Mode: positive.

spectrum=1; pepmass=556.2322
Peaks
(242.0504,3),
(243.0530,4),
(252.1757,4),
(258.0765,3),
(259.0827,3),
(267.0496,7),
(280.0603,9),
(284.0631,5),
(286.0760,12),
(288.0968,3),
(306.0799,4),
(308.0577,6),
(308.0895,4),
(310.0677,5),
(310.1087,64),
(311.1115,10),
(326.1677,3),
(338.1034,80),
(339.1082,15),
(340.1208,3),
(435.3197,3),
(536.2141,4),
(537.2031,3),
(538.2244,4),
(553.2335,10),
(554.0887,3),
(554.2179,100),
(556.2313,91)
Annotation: Formula candidates: C30H38NO7S+, score 0.10. RT = 8.6 min

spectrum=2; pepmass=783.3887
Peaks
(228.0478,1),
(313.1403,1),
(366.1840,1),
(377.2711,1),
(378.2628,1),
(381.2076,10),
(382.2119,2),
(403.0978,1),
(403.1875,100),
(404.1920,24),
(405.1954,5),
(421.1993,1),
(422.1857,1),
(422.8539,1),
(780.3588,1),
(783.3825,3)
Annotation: Tentative composition C48H56NaO8+. RT = 9.8 min.
Fragment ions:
- 381.2076 C24H29O4+
- 783.3825 C48H56NaO8+ (precursor)

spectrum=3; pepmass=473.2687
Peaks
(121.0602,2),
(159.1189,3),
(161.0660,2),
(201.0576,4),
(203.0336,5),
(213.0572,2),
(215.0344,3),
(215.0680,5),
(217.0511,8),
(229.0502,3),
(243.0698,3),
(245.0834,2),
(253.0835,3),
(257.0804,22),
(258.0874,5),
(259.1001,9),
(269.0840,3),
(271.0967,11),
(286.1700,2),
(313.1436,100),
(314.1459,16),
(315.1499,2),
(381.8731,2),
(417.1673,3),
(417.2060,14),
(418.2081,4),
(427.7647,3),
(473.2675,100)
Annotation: Losses from the precursor: C4H8 to 417.2060. Formula candidates: C23H41N2O6S+, score 0.16. RT = 10.9 min

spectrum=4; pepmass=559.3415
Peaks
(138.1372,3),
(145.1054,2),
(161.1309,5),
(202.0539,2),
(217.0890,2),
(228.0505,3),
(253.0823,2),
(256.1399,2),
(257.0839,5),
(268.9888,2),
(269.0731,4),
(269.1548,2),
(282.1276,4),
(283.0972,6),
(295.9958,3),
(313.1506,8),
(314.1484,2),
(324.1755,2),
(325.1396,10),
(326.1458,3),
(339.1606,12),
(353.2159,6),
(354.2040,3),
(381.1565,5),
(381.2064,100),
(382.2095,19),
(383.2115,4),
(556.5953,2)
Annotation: No annotation. RT = 11.2 min

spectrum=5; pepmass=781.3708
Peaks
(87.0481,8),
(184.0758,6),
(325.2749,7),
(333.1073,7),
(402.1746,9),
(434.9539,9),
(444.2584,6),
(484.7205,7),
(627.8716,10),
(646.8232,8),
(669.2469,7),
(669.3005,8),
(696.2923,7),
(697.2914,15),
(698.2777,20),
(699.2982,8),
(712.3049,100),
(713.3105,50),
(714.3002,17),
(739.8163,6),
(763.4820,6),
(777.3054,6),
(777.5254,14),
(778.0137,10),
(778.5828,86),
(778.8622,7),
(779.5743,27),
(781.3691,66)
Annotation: Composition C48H54NaO8+; not identified further. This scan alone may not settle the call. RT = 12.8 min

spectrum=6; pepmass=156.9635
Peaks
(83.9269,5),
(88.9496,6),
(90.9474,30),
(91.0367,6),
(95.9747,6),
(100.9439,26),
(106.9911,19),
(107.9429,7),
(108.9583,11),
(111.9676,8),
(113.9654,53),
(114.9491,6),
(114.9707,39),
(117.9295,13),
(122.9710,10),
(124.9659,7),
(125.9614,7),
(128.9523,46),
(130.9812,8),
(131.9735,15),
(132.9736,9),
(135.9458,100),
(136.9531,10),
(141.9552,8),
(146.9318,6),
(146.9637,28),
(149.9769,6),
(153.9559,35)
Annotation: Reads as inorganic or metal-containing ion. This scan alone may not settle the call. RT = 15.0 min

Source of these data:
Organism or sample type: Citrus sinensis
MS platform: maXis 4G
Preparation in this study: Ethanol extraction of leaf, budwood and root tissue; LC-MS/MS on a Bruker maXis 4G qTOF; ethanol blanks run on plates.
Run details: setting: orchard grove; disease rating: 3.5; strain: Hamlin scion; health: Sick; genotype: rootstock Swingle; material: Roots; extract: ethanol
Dataset: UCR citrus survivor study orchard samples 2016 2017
